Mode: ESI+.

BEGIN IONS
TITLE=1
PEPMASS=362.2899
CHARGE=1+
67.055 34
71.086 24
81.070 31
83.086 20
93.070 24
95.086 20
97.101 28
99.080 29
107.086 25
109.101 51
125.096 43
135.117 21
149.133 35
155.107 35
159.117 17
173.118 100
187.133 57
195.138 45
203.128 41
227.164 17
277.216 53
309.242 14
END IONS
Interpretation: Likely formula C19H36O5 ([M+NH4]+, ion C19H40NO5+). Class: Fatty Acyls. (p = 0.98). Observed at 273 s.
Peaks:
  309.242 = C19H33O3+ (loss of 2 H2O + NH3)
  277.216 = C18H29O2+ (loss of CH11NO3)
  203.128 = C10H19O4+ (loss of C9H21NO)
  195.138 = C12H19O2+ (loss of C7H21NO3)
  187.133 = C10H19O3+ (loss of C9H21NO2)
  173.118 = C9H17O3+ (loss of C10H23NO2)
  159.117 = C12H15+
  155.107 = C9H15O2+
  149.133 = C11H17+
  135.117 = C10H15+
  125.096 = C8H13O+
  109.101 = C8H13+
  107.086 = C8H11+
  99.080 = C6H11O+
  97.101 = C7H13+
  95.086 = C7H11+
  93.070 = C7H9+
  83.086 = C6H11+
  81.070 = C6H9+
  71.086 = C5H11+
  67.055 = C5H7+

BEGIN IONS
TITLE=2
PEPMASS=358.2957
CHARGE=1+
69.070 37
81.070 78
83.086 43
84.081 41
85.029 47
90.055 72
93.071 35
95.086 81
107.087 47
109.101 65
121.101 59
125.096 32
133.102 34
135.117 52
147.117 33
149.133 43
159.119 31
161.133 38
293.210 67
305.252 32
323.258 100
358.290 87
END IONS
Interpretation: Formula candidates: C20H40NO4+ (score 0.60, explains 90%). Assuming C20H40NO4+: main product ions: 323.258 C20H35O3+, 161.133 C12H17+, 149.133 C11H17+, 147.117 C11H15+, 135.117 C10H15+, 133.102 C10H13+, 125.096 C8H13O+, 121.101 C9H13+, 109.101 C8H13+, 107.087 C8H11+, 95.086 C7H11+, 93.071 C7H9+, 90.055 C3H8NO2+, 85.029 C4H5O2+, 84.081 C5H10N+, 83.086 C6H11+, 81.070 C6H9+, 69.070 C5H9+. Neutral losses: H2O + NH3 to 323.258. Observed at 289 s.

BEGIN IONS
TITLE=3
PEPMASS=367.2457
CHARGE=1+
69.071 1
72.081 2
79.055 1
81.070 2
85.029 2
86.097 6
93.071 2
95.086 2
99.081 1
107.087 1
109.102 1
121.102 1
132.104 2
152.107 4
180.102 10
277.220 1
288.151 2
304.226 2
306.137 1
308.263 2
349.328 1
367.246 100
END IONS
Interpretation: Small ions: 121.102 C9H13+, 109.102 C8H13+, 107.087 C8H11+, 95.086 C7H11+, 93.071 C7H9+, 86.097 C5H12N+, 85.029 C4H5O2+, 81.070 C6H9+, 79.055 C6H7+, 72.081 C4H10N+, 69.071 C5H9+. Observed at 274 s.

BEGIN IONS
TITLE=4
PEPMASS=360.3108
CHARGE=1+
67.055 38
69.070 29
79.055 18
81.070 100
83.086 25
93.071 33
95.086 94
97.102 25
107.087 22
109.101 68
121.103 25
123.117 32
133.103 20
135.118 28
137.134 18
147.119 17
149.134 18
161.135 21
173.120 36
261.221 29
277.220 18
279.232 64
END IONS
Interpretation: Likely formula C20H38O4 ([M+NH4]+, ion C20H42NO4+). (p = 0.87). Observed at 284 s.
Peaks:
  279.232 = C18H31O2+ (loss of C2H11NO2)
  261.221 = C18H29O+ (loss of C2H13NO3)
  149.134 = C11H17+
  135.118 = C10H15+
  123.117 = C9H15+
  121.103 = C9H13+
  109.101 = C8H13+
  107.087 = C8H11+
  97.102 = C7H13+
  95.086 = C7H11+
  93.071 = C7H9+
  83.086 = C6H11+
  81.070 = C6H9+
  79.055 = C6H7+
  69.070 = C5H9+
  67.055 = C5H7+

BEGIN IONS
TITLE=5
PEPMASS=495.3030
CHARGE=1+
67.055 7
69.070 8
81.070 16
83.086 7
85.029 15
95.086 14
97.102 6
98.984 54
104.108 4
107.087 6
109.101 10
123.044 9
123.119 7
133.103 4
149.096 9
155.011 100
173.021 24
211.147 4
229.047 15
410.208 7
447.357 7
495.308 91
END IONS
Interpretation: Likely formula C24H47O8P ([M+H]+, ion C24H48O8P+). (p = 0.96). Observed at 281 s.
Peaks:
  495.308 = C24H48O8P+ precursor
  229.047 = C6H14O7P+
  173.021 = C3H10O6P+
  155.011 = C3H8O5P+
  149.096 = C10H13O+
  133.103 = C10H13+
  123.044 = C7H7O2+
  109.101 = C8H13+
  107.087 = C8H11+
  98.984 = H4O4P+
  97.102 = C7H13+
  95.086 = C7H11+
  85.029 = C4H5O2+
  83.086 = C6H11+
  81.070 = C6H9+
  69.070 = C5H9+
  67.055 = C5H7+

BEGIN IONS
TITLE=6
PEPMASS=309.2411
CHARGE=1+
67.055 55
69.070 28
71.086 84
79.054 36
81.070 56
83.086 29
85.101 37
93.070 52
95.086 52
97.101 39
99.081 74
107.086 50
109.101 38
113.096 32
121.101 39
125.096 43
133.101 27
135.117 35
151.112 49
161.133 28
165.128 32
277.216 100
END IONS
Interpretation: Likely the lipid FA 18:3;O methyl ester (C19H32O3, [M+H]+). (p = 0.72). Observed at 271 s.
Peaks:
  277.216 = C18H29O2+ (loss of CH4O)
  165.128 = C11H17O+ (loss of C8H16O2)
  161.133 = C12H17+ (loss of C7H16O3)
  151.112 = C10H15O+ (loss of C9H18O2)
  135.117 = C10H15+ (loss of C9H18O3)
  133.101 = C10H13+ (loss of C9H20O3)
  125.096 = C8H13O+ (loss of C11H20O2)
  121.101 = C9H13+ (loss of C10H20O3)
  113.096 = C7H13O+ (loss of C12H20O2)
  109.101 = C8H13+
  107.086 = C8H11+
  99.081 = C6H11O+
  97.101 = C7H13+
  95.086 = C7H11+
  93.070 = C7H9+
  85.101 = C6H13+
  83.086 = C6H11+
  81.070 = C6H9+
  79.054 = C6H7+
  71.086 = C5H11+
  69.070 = C5H9+
  67.055 = C5H7+

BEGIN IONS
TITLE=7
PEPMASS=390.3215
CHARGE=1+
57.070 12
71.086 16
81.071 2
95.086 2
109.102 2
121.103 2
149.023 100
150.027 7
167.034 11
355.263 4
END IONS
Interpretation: Composition C21H44NO5+; not identified further. A better scan would help confirm this. Observed at 271 s.

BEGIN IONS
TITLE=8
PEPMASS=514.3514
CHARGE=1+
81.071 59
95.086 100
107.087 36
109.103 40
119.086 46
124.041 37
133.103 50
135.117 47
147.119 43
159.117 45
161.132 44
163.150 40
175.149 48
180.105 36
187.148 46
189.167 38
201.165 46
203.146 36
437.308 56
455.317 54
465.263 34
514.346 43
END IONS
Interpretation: Ion formula probably C31H48NO5+. This ion alone may not settle the call. (p = 0.81). Observed at 288 s.
Peaks:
  455.317 = C29H43O4+ (loss of C2H5NO)
  437.308 = C29H41O3+ (loss of C2H7NO2)
  201.165 = C15H21+
  187.148 = C14H19+
  175.149 = C13H19+
  161.132 = C12H17+
  159.117 = C12H15+
  135.117 = C10H15+
  119.086 = C9H11+
  109.103 = C8H13+
  107.087 = C8H11+
  95.086 = C7H11+
  81.071 = C6H9+

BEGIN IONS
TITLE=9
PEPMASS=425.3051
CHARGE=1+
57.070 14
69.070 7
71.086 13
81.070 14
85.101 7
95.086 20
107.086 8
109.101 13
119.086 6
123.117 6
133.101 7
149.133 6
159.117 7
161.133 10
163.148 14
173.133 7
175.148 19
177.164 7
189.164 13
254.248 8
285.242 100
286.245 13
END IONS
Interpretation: Ion formula probably C28H41O3+. May be an in-source fragment. (p = 0.63). Observed at 287 s.
Peaks:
  285.242 = C17H33O3+ (loss of C11H8)
  189.164 = C14H21+
  177.164 = C13H21+
  175.148 = C13H19+
  173.133 = C13H17+
  163.148 = C12H19+
  161.133 = C12H17+
  159.117 = C12H15+
  149.133 = C11H17+
  133.101 = C10H13+
  123.117 = C9H15+
  119.086 = C9H11+
  109.101 = C8H13+
  107.086 = C8H11+
  95.086 = C7H11+
  85.101 = C6H13+
  81.070 = C6H9+
  71.086 = C5H11+
  69.070 = C5H9+
  57.070 = C4H9+

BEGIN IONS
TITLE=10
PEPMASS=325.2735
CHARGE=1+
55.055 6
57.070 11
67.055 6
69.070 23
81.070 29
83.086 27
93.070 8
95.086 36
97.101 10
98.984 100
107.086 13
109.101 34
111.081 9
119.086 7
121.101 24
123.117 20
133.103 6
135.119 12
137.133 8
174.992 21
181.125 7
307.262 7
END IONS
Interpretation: Composition C20H37O3+; not identified further. (p = 0.97). Observed at 282 s.
Peaks:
  307.262 = C20H35O2+ (loss of H2O)
  137.133 = C10H17+ (loss of C10H20O3)
  123.117 = C9H15+
  121.101 = C9H13+
  119.086 = C9H11+
  111.081 = C7H11O+
  109.101 = C8H13+
  107.086 = C8H11+
  97.101 = C7H13+
  95.086 = C7H11+
  93.070 = C7H9+
  83.086 = C6H11+
  81.070 = C6H9+
  69.070 = C5H9+
  67.055 = C5H7+
  57.070 = C4H9+
  55.055 = C4H7+

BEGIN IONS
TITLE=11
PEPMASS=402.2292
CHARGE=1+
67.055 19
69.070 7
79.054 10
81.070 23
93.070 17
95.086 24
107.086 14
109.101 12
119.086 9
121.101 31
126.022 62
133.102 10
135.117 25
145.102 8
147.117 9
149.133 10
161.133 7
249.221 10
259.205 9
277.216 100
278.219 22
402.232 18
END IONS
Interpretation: Tentatively the lipid FA 18:3;O amide of taurine (C20H35NO5S, [M+H]+). (p = 0.62). Observed at 287 s.
Peaks:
  402.232 = C20H36NO5S+ precursor
  277.216 = C18H29O2+ (loss of C2H7NO3S)
  259.205 = C18H27O+ (loss of C2H9NO4S)
  249.221 = C17H29O+ (loss of C3H7NO4S)
  161.133 = C12H17+
  149.133 = C11H17+
  147.117 = C11H15+
  145.102 = C11H13+
  135.117 = C10H15+
  133.102 = C10H13+
  126.022 = C2H8NO3S+
  121.101 = C9H13+
  119.086 = C9H11+
  109.101 = C8H13+
  107.086 = C8H11+
  95.086 = C7H11+
  93.070 = C7H9+
  81.070 = C6H9+
  79.054 = C6H7+
  69.070 = C5H9+
  67.055 = C5H7+

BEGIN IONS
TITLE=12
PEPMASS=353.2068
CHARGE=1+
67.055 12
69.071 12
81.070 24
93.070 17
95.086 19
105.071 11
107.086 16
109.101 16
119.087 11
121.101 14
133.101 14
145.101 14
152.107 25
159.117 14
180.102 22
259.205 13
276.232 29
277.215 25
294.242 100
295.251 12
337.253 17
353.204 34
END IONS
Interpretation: Ion formula probably C18H34KO4+. This ion alone may not settle the call. (p = 0.68). Observed at 286 s.
Peaks:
  277.215 = C18H29O2+ (loss of H5KO2)
  259.205 = C18H27O+ (loss of H7KO3)
  159.117 = C12H15+ (loss of C6H19KO4)
  145.101 = C11H13+
  133.101 = C10H13+
  121.101 = C9H13+
  119.087 = C9H11+
  109.101 = C8H13+
  107.086 = C8H11+
  105.071 = C8H9+
  95.086 = C7H11+
  93.070 = C7H9+
  81.070 = C6H9+
  69.071 = C5H9+
  67.055 = C5H7+

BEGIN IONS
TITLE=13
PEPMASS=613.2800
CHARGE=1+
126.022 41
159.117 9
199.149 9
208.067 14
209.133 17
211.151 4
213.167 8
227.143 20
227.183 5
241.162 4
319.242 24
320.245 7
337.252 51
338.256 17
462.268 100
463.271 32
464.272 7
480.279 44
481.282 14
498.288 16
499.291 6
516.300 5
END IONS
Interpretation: Tentatively 3-Sulfocholyltaurine, CC(CCC(=O)NCCS(=O)(=O)O)C1CCC2C3C(O)CC4CC(OS(=O)(=O)O)CCC4(C)C3CC(O)C12C or a related isomer (C26H45NO10S2, [M+NH4]+). Class: Steroids and steroid derivatives. (p = 0.52). Observed at 280 s.
Peaks:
  516.300 = C26H46NO7S+ (loss of H3NO3S)
  498.288 = C23H48NO6S2+ (loss of C3HNO4)
  241.162 = C14H25OS+
  227.183 = C14H27S+
  227.143 = C16H19O+
  213.167 = C13H25S+
  211.151 = C13H23S+
  199.149 = C15H19+
  159.117 = C12H15+
  126.022 = C2H8NO3S+
Candidates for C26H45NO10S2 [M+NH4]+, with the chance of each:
  3-Sulfocholyltaurine, CC(CCC(=O)NCCS(=O)(=O)O)C1CCC2C3C(O)CC4CC(OS(=O)(=O)O)CCC4(C)C3CC(O)C12C: 0.28
  CC(CCC(=O)NCCS(=O)(=O)O)C1CCC2C3C(OS(=O)(=O)O)CC4CC(O)CCC4(C)C3CC(O)C12C: 0.14
  CC(CCC(=O)NCCS(=O)(=O)O)C1CCC2C3C(O)CC4CC(O)CCC4(C)C3CC(OS(=O)(=O)O)C12C (in silico): 0.03
  other: 0.55

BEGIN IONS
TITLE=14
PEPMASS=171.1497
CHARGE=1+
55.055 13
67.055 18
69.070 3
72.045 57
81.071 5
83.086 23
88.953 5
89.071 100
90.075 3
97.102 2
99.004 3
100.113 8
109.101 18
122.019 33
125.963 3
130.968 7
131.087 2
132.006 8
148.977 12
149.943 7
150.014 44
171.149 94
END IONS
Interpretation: Tentatively 3-Cyclohexyl-1,1-dimethylurea, CN(C)C(=O)NC1CCCCC1 (C9H18N2O, [M+H]+). (p = 0.62). Observed at 277 s.
Peaks:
  171.149 = C9H19N2O+ precursor
  109.101 = C8H13+ (loss of CH6N2O)
  100.113 = C6H14N+ (loss of C3H5NO)
  89.071 = C3H9N2O+ (loss of C6H10)
  83.086 = C6H11+ (loss of C3H8N2O)
  81.071 = C6H9+ (loss of C3H10N2O)
  72.045 = C3H6NO+ (loss of C6H13N)
  67.055 = C5H7+ (loss of C4H12N2O)
  55.055 = C4H7+ (loss of C5H12N2O)
Candidates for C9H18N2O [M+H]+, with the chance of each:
  3-Cyclohexyl-1,1-dimethylurea, CN(C)C(=O)NC1CCCCC1: 0.62
  other: 0.38

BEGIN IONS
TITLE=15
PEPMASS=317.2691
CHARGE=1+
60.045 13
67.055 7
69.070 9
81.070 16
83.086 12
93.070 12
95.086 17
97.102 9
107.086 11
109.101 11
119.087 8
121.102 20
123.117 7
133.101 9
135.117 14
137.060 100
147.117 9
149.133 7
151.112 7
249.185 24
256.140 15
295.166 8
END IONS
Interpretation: Likely formula C18H36O4 ([M+H]+, ion C18H37O4+). Observed at 278 s.

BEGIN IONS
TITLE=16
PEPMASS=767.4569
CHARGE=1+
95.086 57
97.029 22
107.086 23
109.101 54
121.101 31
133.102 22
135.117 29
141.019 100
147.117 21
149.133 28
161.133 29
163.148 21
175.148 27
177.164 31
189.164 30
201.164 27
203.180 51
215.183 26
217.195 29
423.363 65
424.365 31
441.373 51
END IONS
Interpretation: Small ions: 163.148 C12H19+, 161.133 C12H17+, 149.133 C11H17+, 147.117 C11H15+, 135.117 C10H15+, 133.102 C10H13+, 121.101 C9H13+, 109.101 C8H13+, 107.086 C8H11+, 95.086 C7H11+. Observed at 274 s.

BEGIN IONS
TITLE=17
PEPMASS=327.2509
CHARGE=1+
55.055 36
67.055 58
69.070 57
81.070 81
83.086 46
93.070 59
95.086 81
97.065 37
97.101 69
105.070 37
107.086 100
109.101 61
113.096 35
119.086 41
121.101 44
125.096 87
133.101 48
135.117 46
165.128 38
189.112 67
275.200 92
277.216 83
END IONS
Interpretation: Likely formula C19H34O4 ([M+H]+, ion C19H35O4+). (p = 0.76). Observed at 272 s.
Peaks:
  277.216 = C18H29O2+ (loss of CH6O2)
  275.200 = C18H27O2+ (loss of CH8O2)
  189.112 = C9H17O4+ (loss of C10H18)
  165.128 = C11H17O+ (loss of C8H18O3)
  135.117 = C10H15+ (loss of C9H20O4)
  133.101 = C10H13+ (loss of C9H22O4)
  125.096 = C8H13O+
  121.101 = C9H13+
  119.086 = C9H11+
  113.096 = C7H13O+
  109.101 = C8H13+
  107.086 = C8H11+
  105.070 = C8H9+
  97.101 = C7H13+
  97.065 = C6H9O+
  95.086 = C7H11+
  93.070 = C7H9+
  83.086 = C6H11+
  81.070 = C6H9+
  69.070 = C5H9+
  67.055 = C5H7+
  55.055 = C4H7+

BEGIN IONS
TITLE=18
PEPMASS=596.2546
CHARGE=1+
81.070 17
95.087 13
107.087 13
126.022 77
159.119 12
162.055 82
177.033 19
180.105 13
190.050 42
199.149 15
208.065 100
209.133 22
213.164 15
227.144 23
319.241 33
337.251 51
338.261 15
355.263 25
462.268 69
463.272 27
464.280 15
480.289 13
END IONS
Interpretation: Tentatively 3-Sulfocholyltaurine, CC(CCC(=O)NCCS(=O)(=O)O)C1CCC2C3C(O)CC4CC(OS(=O)(=O)O)CCC4(C)C3CC(O)C12C or a related isomer (C26H45NO10S2, [M+H]+). A better scan would help confirm this. (p = 0.52). Observed at 293 s.
Peaks:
  355.263 = C24H35O2+
  337.251 = C24H33O+
  319.241 = C24H31+
  227.144 = C16H19O+
  213.164 = C16H21+
  209.133 = C16H17+
  208.065 = C7H14NO4S+
  199.149 = C15H19+
  190.050 = C10H8NO3+
  180.105 = C7H18NO2S+
  162.055 = C9H8NO2+
  159.119 = C9H19S+
  126.022 = C2H8NO3S+
  107.087 = C8H11+
  95.087 = C7H11+
  81.070 = C6H9+
Candidates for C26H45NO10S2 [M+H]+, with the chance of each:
  3-Sulfocholyltaurine, CC(CCC(=O)NCCS(=O)(=O)O)C1CCC2C3C(O)CC4CC(OS(=O)(=O)O)CCC4(C)C3CC(O)C12C: 0.16
  CC(CCC(=O)NCCS(=O)(=O)O)C1CCC2C3C(OS(=O)(=O)O)CC4CC(O)CCC4(C)C3CC(O)C12C: 0.08
  CC(CCC(=O)NCCS(=O)(=O)O)C1CCC2C3C(OS(=O)(=O)O)C(O)C4CC(O)CCC4(C)C3CCC12C: 0.05
  other: 0.71

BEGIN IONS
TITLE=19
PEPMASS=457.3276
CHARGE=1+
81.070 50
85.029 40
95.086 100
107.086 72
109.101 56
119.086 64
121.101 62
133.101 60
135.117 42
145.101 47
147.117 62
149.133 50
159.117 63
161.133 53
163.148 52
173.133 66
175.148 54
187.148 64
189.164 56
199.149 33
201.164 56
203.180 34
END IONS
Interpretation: Composition C29H45O4+; not identified further. A better scan would help confirm this. (p = 0.95). Observed at 271 s.
Peaks:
  203.180 = C15H23+
  201.164 = C15H21+
  199.149 = C15H19+
  189.164 = C14H21+
  187.148 = C14H19+
  175.148 = C13H19+
  173.133 = C13H17+
  163.148 = C12H19+
  161.133 = C12H17+
  159.117 = C12H15+
  149.133 = C11H17+
  147.117 = C11H15+
  145.101 = C11H13+
  135.117 = C10H15+
  133.101 = C10H13+
  121.101 = C9H13+
  119.086 = C9H11+
  109.101 = C8H13+
  107.086 = C8H11+
  95.086 = C7H11+
  85.029 = C4H5O2+
  81.070 = C6H9+

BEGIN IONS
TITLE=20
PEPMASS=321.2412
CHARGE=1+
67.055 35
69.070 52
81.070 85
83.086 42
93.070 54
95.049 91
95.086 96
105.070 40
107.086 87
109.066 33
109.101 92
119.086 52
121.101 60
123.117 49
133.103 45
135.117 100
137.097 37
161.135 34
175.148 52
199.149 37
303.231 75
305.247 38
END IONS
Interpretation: Likely formula C20H32O3 ([M+H]+, ion C20H33O3+). (p = 0.75). Observed at 289 s.
Peaks:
  303.231 = C20H31O2+ (loss of H2O)
  175.148 = C13H19+ (loss of C7H14O3)
  137.097 = C9H13O+ (loss of C11H20O2)
  135.117 = C10H15+ (loss of C10H18O3)
  123.117 = C9H15+ (loss of C11H18O3)
  121.101 = C9H13+
  119.086 = C9H11+
  109.101 = C8H13+
  109.066 = C7H9O+
  107.086 = C8H11+
  105.070 = C8H9+
  95.086 = C7H11+
  95.049 = C6H7O+
  93.070 = C7H9+
  83.086 = C6H11+
  81.070 = C6H9+
  69.070 = C5H9+
  67.055 = C5H7+

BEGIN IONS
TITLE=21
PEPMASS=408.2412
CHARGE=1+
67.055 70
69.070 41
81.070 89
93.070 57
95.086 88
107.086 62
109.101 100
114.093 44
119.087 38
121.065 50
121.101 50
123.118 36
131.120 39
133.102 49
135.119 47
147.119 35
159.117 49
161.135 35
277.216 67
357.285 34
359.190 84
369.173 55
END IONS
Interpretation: Ion formula probably C19H38NO6S+. (p = 0.79). Observed at 284 s.
Peaks:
  359.190 = C18H31O5S+ (loss of CH7NO)
  277.216 = C18H29O2+ (loss of CH9NO4S)
  161.135 = C9H21S+
  159.117 = C12H15+
  147.119 = C8H19S+
  133.102 = C10H13+
  123.118 = C9H15+
  121.101 = C9H13+
  121.065 = C8H9O+
  119.087 = C9H11+
  109.101 = C8H13+
  107.086 = C8H11+
  95.086 = C7H11+
  93.070 = C7H9+
  81.070 = C6H9+
  69.070 = C5H9+
  67.055 = C5H7+

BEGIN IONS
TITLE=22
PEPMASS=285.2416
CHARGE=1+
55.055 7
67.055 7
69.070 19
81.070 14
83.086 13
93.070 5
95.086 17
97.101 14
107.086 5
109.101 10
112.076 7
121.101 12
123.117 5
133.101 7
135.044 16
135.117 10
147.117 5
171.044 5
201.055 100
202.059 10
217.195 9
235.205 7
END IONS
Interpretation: Composition C17H33O3+; not identified further. Observed at 283 s.

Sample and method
Species: Mus musculus
MS platform: Q-Exactive
Preparation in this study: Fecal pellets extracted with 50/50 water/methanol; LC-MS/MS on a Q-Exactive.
Time: collection 1
Material: feces
Genotype: LDLR knockout
Extract: 50/50 water/methanol
Treatment: intermittent hypoxia (IHH)
Latitude and longitude as deposited: 32.84 N, 117.26 W
Medium: high-fat diet
Cage: 1
Setting: In chamber
Dose: 8 weeks
Project: Mouse Fecal Metabolites
MassIVE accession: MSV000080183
